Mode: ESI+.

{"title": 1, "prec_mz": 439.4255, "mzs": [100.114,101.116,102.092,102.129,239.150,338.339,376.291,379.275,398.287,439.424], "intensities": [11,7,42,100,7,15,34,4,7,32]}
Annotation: Fragments with one fitting formula: 102.129 C6H16N+, 102.092 C5H12NO+. RT = 4.5 min

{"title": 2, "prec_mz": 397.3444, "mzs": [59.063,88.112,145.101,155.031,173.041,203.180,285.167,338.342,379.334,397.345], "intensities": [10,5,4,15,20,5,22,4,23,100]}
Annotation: Best ion formula, uncertain: C28H45O+. RT = 4.3 min

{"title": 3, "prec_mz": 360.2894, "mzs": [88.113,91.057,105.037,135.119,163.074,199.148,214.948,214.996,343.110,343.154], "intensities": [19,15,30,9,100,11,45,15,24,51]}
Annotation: Best ion formula, uncertain: C23H38NO2+. RT = 3.8 min

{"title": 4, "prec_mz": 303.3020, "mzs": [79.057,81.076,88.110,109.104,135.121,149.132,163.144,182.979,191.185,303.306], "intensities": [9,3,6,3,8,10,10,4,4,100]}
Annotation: Best ion formula, uncertain: C22H39+. May be an in-source fragment. RT = 4.5 min

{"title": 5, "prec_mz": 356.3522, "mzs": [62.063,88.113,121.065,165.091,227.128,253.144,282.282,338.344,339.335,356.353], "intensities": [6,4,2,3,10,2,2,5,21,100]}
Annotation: Best ion formula, uncertain: C22H46NO2+. RT = 4.2 min

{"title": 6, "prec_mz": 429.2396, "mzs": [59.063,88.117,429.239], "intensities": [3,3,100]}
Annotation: Best ion formula, uncertain: C24H38KO4+. This ion alone may not settle the call. RT = 4.8 min

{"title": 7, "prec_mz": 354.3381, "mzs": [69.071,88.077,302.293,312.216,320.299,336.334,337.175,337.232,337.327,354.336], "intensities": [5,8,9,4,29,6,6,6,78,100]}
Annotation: Best ion formula, uncertain: C22H44NO2+. A better scan would help confirm this. RT = 3.9 min

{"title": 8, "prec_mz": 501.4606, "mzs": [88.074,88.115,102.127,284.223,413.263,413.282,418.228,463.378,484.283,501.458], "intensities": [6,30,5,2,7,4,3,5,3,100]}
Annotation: Fragments with one fitting formula: 102.127 C6H16N+. RT = 3.9 min

{"title": 9, "prec_mz": 806.5438, "mzs": [184.071,262.253,528.510,546.520,564.531,621.479,708.573,726.586,788.530,806.544], "intensities": [3,15,9,23,5,3,100,26,3,48], "ion": ["","C18H32N+","","","C36H70NO3+","","C42H78NO7+ (H2O4S lost)","C42H80NO8+ (SO3 lost)","","precursor"]}
Annotation: A weak lead: SHexCer 36:2;O2, C42H79NO11S, [M+H]+. (p = 0.53). RT = 4.9 min

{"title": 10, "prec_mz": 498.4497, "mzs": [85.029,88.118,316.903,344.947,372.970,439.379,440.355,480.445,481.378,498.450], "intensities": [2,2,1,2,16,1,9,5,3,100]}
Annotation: Best ion formula, uncertain: C30H60NO4+. RT = 4.9 min

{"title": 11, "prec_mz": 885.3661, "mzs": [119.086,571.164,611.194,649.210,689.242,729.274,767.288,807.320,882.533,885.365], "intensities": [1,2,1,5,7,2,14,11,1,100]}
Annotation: Precursor loses C6H6 to 807.320. Fragments with one fitting formula: 119.086 C9H11+. RT = 4.1 min

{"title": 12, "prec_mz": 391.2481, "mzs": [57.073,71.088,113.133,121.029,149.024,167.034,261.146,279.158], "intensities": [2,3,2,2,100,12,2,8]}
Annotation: Formula candidates: C23H35O5+ (87% of fragment height). RT = 4.3 min

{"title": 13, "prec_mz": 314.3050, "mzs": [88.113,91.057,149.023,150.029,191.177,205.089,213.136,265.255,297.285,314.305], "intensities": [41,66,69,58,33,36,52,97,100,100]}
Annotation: Best ion formula, uncertain: C19H40NO2+. RT = 4.9 min

{"title": 14, "prec_mz": 313.1432, "mzs": [65.045,91.055,149.023,205.091,296.174,313.147], "intensities": [4,82,100,20,10,10], "ion": ["","C7H7+","C8H5O3+","","","precursor"]}
Annotation: Likely Benzyl butyl phthalate, CCCCOC(=O)c1ccccc1C(=O)OCc1ccccc1 or a close isomer (C19H20O4, [M+H]+). Likely class: Benzene and substituted derivatives. (p = 0.78). RT = 4.7 min.
Candidates for C19H20O4 [M+H]+, with the chance of each: Benzyl butyl phthalate, CCCCOC(=O)c1ccccc1C(=O)OCc1ccccc1 (43%); other (57%)

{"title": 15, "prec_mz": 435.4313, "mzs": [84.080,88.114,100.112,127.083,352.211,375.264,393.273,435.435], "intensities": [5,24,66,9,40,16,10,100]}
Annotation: Fragments with one fitting formula: 100.112 C6H14N+, 84.080 C5H10N+. RT = 3.9 min

{"title": 16, "prec_mz": 419.3143, "mzs": [57.073,71.087,85.103,121.029,127.148,149.023,167.034,275.164,293.174,419.315], "intensities": [5,14,11,1,12,54,3,18,8,100], "ion": ["","","","","C9H19+","C8H5O3+","C8H7O4+","C17H23O3+","C17H25O4+","precursor"]}
Annotation: Likely Diisononyl phthalate, CC(C)CCCCCCOC(=O)c1ccccc1C(=O)OCCCCCCC(C)C or a close isomer (C26H42O4, [M+H]+). Likely class: Benzene and substituted derivatives. (p = 0.76). RT = 4.7 min.
Candidates for C26H42O4 [M+H]+, with the chance of each: Diisononyl phthalate, CC(C)CCCCCCOC(=O)c1ccccc1C(=O)OCCCCCCC(C)C (76%); Bis(3,5,5-trimethylhexyl) phthalate, CC(CCOC(=O)c1ccccc1C(=O)OCCC(C)CC(C)(C)C)CC(C)(C)C (8%); other (16%)

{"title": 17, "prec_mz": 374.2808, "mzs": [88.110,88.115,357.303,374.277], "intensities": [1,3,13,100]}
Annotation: Best ion formula, uncertain: C22H36N3O2+. A better scan would help confirm this. RT = 3.8 min

{"title": 18, "prec_mz": 491.4561, "mzs": [55.057,83.086,100.113,101.114,123.116,352.322,390.373,418.366,489.910,491.456], "intensities": [1,1,8,4,3,3,1,12,1,100], "ion": ["","C6H11+","C6H14N+","","C9H15+","C22H42NO2+","C26H48NO+","C27H48NO2+ (C4H11N lost)","","precursor"]}
Annotation: Tentatively CCCCCCCCCCCCCCCCCCC1CC(=O)N(C2CC(C)(C)NC(C)(C)C2)C1=O or a related isomer (C31H58N2O2, [M+H]+). (p = 0.70). RT = 4.7 min.
Candidates for C31H58N2O2 [M+H]+, with the chance of each: CCCCCCCCCCCCCCCCCCC1CC(=O)N(C2CC(C)(C)NC(C)(C)C2)C1=O (70%); other (30%)

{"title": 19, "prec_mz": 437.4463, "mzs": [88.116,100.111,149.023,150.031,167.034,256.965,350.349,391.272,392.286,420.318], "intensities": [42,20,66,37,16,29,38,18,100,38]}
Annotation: Best ion formula, uncertain: C28H57N2O+. A better scan would help confirm this. Much of the strong signal is not assigned to this ion. RT = 4.7 min

{"title": 20, "prec_mz": 494.3593, "mzs": [102.128,103.132,155.011,322.346,340.356,374.268,420.324,434.293,476.350,494.360], "intensities": [4,3,1,21,11,1,2,2,9,100], "ion": ["C6H16N+","","C3H8O5P+","C22H44N+","C22H46NO+","","C22H47NO4P+ (C3H6O2 lost)","","C25H51NO5P+ (H2O lost)","precursor"]}
Annotation: Likely the lipid LPE O-20:1 (C25H52NO6P, [M+H]+). (p = 0.89). RT = 3.8 min

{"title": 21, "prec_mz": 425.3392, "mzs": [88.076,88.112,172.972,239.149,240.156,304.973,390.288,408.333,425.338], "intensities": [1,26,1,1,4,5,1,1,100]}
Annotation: Fragments with one fitting formula: 88.112 C5H14N+, 88.076 C4H10NO+. RT = 4.7 min

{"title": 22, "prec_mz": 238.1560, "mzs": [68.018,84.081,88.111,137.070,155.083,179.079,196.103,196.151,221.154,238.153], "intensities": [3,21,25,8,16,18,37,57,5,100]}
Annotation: Fragments with one fitting formula: 88.111 C5H14N+, 84.081 C5H10N+. Commonly read as 84.081 (lysine or pipecolate immonium), though other structures fit. RT = 4.8 min

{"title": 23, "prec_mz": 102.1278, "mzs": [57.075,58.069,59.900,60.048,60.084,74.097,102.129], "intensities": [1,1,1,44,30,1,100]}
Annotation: Best ion formula, uncertain: C6H16N+. RT = 4.3 min

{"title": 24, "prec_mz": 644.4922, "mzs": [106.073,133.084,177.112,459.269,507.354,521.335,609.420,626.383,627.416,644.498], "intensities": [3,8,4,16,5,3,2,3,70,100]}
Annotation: Ion formula C32H70NO11+; adduct and structure open. A better scan would help confirm this. RT = 4.9 min

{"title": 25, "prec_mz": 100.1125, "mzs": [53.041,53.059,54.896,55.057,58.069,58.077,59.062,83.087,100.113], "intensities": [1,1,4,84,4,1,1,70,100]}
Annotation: Ion formula C6H14N+; adduct and structure open. RT = 4.4 min

{"title": 26, "prec_mz": 313.1419, "mzs": [88.080,91.055,121.046,149.024,205.082], "intensities": [4,86,2,100,49], "ion": ["","C7H7+","","C8H5O3+",""]}
Annotation: Likely Benzyl butyl phthalate, CCCCOC(=O)c1ccccc1C(=O)OCc1ccccc1 or a close isomer (C19H20O4, [M+H]+). Likely class: Benzene and substituted derivatives. (p = 0.81). RT = 4.4 min.
Candidates for C19H20O4 [M+H]+, with the chance of each: Benzyl butyl phthalate, CCCCOC(=O)c1ccccc1C(=O)OCc1ccccc1 (45%); other (55%)

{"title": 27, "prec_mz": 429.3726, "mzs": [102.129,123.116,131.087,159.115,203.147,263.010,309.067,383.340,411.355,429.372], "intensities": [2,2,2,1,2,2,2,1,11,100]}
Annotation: Best ion formula, uncertain: C29H49O2+. RT = 4.4 min

{"title": 28, "prec_mz": 654.4492, "mzs": [269.158,325.216,337.222,375.183,431.256,487.320,487.355,595.364,595.415,654.448], "intensities": [19,73,12,10,16,41,5,6,6,100], "ion": ["","C22H29O2+","C19H31NO4+•","C24H25NO3+•","C29H35O3+","C33H43O3+","C34H47O2+","","C41H55O3+ (C2H5NO lost)","precursor"]}
Annotation: C43H60NO4+; most likely C43H56O4 as [M+NH4]+. No structure assigned. Likely class: Benzene and substituted derivatives. (p = 0.80). RT = 4.7 min.
Candidates for C43H56O4 [M+NH4]+, with the chance of each: CC(C)(C)c1ccc(O)c(Cc2cc(C(C)(C)C)cc(Cc3cc(C(C)(C)C)cc(Cc4cc(C(C)(C)C)ccc4O)c3O)c2O)c1 (28%); CC(C)(C)c1cc(Cc2ccc(O)c(C(C)(C)C)c2)c(O)c(Cc2cc(C(C)(C)C)cc(Cc3ccc(O)c(C(C)(C)C)c3)c2O)c1 (6%); CC(C)(C)c1cc(C(c2ccc(O)c(C(C)(C)C)c2)C(C)(c2ccc(O)c(C(C)(C)C)c2)c2ccc(O)c(C(C)(C)C)c2)ccc1O (4%); other (62%)

{"title": 29, "prec_mz": 642.4358, "mzs": [105.070,129.053,385.293,505.353,519.319,519.345,607.399,623.406,625.406,642.433], "intensities": [10,1,6,5,1,1,2,1,100,44], "ion": ["C8H9+","","C22H41O5+","C30H49O6+","","","","","C38H57O7+ (NH3 lost)","precursor"]}
Annotation: Best ion formula, uncertain: C38H60NO7+. (p = 0.51). RT = 4.9 min.
Candidates for C38H56O7 [M+NH4]+, with the chance of each: CCCCCCCCCCCCCCCC(=O)OCC(O)C1OC(c2ccc(C)cc2)OC2COC(c3ccc(C)cc3)OC21 (in silico) (10%); other (90%)

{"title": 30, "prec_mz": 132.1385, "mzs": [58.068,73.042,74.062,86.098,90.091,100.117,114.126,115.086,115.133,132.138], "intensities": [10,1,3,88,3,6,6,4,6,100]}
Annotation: Ion formula C7H18NO+; adduct and structure open. A better scan would help confirm this. RT = 4.8 min

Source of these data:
Source: Mus musculus
Study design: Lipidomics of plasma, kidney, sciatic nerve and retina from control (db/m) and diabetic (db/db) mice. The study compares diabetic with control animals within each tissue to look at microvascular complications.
Genotype: db/db
Enos background: +/+
Material: sciatic nerve
Health: diabetic
Data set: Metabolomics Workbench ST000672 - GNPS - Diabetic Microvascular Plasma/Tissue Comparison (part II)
